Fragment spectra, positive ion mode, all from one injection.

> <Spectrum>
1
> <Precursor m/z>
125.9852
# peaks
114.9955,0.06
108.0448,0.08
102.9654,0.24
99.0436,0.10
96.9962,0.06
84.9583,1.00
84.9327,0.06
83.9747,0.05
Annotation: Likely calcium adduct ion: CaC3H4NO2+. Estimated probability 0.89. tR 0.3 min.

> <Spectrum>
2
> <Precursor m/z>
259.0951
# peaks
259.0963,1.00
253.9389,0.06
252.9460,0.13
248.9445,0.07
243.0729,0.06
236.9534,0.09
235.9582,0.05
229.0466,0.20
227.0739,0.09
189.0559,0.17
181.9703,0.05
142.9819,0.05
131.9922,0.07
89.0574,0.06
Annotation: The ion is C15H15O4+. A better scan would help confirm this. tR 0.3 min.

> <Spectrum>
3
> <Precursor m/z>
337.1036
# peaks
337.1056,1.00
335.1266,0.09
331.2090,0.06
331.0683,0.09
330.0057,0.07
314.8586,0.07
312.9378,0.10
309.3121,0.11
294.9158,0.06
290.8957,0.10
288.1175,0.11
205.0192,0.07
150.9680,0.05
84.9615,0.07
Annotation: Best ion formula, uncertain: C18H18NaO5+. Another ion of the same compound would help confirm this. tR 0.4 min.

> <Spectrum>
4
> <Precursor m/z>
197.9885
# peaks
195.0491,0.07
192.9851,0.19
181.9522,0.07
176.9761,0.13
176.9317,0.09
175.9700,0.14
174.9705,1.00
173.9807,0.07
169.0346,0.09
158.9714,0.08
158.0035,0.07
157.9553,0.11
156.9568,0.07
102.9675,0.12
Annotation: Reads as inorganic or metal-containing ion. Estimated probability 0.80. tR 0.5 min.

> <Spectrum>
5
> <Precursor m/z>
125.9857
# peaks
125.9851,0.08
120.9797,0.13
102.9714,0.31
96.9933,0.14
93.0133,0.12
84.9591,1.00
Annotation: Likely calcium adduct ion: CaC3H4NO2+. Estimated probability 0.89. tR 0.9 min.

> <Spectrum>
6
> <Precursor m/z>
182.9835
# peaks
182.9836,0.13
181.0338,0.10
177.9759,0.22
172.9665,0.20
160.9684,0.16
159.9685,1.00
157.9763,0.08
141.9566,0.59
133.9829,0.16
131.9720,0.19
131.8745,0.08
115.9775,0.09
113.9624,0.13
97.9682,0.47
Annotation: Reads as inorganic or metal-containing ion. A better scan would help confirm this. Estimated probability 0.78. tR 0.9 min.

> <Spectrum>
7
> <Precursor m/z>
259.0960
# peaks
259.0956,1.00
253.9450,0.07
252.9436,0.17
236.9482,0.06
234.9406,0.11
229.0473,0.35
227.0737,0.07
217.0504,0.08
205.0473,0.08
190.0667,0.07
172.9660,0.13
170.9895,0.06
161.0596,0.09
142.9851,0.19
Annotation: Best ion formula, uncertain: C15H15O4+. tR 0.9 min.

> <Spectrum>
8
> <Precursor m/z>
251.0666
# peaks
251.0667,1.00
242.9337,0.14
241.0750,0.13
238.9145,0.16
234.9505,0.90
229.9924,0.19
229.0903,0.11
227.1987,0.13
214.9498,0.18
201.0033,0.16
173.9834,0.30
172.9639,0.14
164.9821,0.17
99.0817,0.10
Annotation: Best ion formula, uncertain: C14H12NaO3+. Another ion of the same compound would help confirm this. Much of the strong signal is not assigned to this ion. tR 0.9 min.

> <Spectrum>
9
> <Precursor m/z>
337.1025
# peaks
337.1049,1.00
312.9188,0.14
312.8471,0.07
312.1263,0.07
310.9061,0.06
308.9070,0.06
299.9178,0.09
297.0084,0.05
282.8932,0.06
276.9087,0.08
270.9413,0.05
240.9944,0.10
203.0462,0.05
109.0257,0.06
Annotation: Best ion formula, uncertain: C18H18NaO5+. A better scan would help confirm this. tR 1.0 min.

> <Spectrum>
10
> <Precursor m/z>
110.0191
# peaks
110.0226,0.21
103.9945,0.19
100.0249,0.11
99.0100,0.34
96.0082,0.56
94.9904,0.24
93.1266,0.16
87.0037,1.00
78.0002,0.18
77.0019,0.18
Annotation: Likely magnesium adduct ion: MgC2H7O2Na+. Estimated probability 0.81. tR 1.2 min.

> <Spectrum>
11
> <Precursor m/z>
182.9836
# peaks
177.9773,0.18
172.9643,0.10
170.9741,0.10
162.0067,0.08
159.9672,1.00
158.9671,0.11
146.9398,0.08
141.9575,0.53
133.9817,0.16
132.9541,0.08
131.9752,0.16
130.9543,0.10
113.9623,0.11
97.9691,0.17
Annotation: Reads as inorganic or metal-containing ion. A better scan would help confirm this. Estimated probability 0.69. tR 1.3 min.

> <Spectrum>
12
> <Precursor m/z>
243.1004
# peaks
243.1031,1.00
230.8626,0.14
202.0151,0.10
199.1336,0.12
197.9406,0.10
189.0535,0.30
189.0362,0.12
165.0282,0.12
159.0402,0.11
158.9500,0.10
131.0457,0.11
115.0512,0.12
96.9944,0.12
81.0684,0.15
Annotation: The ion is C15H15O3+. A better scan would help confirm this. tR 1.3 min.

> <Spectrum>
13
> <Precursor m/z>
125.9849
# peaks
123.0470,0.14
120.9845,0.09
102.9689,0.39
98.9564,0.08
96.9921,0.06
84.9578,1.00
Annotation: Likely calcium adduct ion: CaC3H4NO2+. Estimated probability 0.89. tR 1.4 min.

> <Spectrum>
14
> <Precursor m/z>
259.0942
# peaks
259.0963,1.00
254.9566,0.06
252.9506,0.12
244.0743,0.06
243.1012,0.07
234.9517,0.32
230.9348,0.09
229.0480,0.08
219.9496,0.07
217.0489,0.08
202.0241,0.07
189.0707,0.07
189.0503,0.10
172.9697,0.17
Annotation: The ion is C15H15O4+. A better scan would help confirm this. tR 1.5 min.

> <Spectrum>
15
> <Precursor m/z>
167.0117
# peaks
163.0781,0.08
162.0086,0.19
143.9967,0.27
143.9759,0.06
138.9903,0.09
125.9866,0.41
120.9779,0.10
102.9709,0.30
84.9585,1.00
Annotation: Reads as inorganic or metal-containing ion. Estimated probability 0.80. tR 1.6 min.

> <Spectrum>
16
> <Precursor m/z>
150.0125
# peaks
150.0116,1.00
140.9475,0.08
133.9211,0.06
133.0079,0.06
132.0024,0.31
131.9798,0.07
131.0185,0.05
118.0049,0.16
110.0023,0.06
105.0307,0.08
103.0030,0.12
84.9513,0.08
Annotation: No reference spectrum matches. No formula scored well. Precursor loses H2O to 132.0024. tR 1.7 min.

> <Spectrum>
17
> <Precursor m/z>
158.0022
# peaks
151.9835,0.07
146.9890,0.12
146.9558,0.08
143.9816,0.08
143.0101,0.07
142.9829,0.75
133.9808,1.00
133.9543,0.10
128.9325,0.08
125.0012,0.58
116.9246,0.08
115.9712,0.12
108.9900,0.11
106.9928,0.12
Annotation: Reads as inorganic or metal-containing ion. Estimated probability 0.80. tR 1.8 min.

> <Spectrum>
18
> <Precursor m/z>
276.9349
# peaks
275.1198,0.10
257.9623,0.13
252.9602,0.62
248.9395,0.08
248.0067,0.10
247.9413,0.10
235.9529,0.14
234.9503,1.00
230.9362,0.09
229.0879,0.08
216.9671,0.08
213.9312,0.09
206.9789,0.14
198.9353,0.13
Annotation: Reads as inorganic or metal-containing ion. Estimated probability 0.80. tR 1.8 min.

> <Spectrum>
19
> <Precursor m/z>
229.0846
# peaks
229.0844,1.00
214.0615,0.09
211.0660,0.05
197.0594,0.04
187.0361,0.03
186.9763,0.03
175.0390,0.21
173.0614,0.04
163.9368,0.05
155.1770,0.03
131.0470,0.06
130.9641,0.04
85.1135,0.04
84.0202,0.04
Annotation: The ion is C14H13O3+. A better scan would help confirm this. tR 1.9 min.

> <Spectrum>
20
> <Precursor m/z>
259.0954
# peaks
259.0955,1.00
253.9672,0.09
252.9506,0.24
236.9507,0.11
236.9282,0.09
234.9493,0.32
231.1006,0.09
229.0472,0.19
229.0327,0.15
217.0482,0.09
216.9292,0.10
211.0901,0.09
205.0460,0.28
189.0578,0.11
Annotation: The ion is C15H15O4+. A better scan would help confirm this. tR 2.0 min.

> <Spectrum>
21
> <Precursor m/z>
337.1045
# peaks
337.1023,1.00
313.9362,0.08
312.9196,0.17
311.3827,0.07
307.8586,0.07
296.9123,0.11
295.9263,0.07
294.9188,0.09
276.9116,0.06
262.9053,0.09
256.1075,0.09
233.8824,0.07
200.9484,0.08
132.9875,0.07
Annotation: Best ion formula, uncertain: C18H18NaO5+. Another ion of the same compound would help confirm this. tR 2.1 min.

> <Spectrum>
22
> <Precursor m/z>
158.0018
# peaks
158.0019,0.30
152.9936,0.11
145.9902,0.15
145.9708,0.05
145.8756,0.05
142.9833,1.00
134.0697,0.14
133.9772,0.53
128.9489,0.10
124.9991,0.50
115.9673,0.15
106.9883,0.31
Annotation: Reads as inorganic or metal-containing ion. Estimated probability 0.80. tR 2.1 min.

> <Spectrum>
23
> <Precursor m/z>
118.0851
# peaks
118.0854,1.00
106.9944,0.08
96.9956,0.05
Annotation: The ion is C5H12NO2+. A better scan would help confirm this. tR 2.2 min.

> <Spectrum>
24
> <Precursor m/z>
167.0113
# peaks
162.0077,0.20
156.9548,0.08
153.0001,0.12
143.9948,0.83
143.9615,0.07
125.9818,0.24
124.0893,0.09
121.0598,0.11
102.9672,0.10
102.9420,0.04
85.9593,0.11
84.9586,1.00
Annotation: Reads as inorganic or metal-containing ion. Estimated probability 0.80. tR 2.2 min.

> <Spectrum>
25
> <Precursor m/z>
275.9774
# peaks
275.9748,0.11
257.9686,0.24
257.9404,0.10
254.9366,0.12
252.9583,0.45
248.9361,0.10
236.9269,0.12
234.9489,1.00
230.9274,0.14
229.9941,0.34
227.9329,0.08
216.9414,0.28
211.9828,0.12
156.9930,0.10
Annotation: Reads as inorganic or metal-containing ion. A better scan would help confirm this. Estimated probability 0.76. tR 2.4 min.

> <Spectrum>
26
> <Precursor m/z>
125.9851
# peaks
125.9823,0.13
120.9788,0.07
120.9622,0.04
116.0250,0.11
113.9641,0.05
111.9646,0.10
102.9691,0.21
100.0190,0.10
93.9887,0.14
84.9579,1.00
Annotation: Likely calcium adduct ion: CaC3H4NO2+. Estimated probability 0.89. tR 2.4 min.

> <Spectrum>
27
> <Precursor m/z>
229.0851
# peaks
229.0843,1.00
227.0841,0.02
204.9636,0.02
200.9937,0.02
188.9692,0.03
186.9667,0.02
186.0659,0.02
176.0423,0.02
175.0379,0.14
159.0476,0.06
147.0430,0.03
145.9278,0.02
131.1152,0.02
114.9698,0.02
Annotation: Best ion formula, uncertain: C14H13O3+. tR 2.5 min.

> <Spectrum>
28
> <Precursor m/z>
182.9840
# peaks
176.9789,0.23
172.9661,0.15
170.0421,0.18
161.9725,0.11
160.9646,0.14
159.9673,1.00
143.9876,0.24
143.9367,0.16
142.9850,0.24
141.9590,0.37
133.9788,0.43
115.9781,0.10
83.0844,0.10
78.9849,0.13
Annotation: Reads as inorganic or metal-containing ion. A better scan would help confirm this. Estimated probability 0.76. tR 2.5 min.

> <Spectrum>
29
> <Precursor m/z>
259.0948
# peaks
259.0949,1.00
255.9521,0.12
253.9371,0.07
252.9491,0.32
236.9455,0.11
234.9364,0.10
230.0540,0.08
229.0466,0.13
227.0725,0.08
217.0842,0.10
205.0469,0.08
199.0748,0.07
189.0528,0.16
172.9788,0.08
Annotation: The ion is C15H15O4+. A better scan would help confirm this. tR 2.6 min.

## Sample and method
Organism: Citrus sinensis
MS platform: maXis 4G
Preparation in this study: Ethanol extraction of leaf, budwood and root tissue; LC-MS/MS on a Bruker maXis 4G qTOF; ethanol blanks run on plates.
Material: Budwood
Genotype: rootstock Swingle
Setting: orchard grove
Strain: Valencia scion
Disease rating: 5
Extract: ethanol
Title: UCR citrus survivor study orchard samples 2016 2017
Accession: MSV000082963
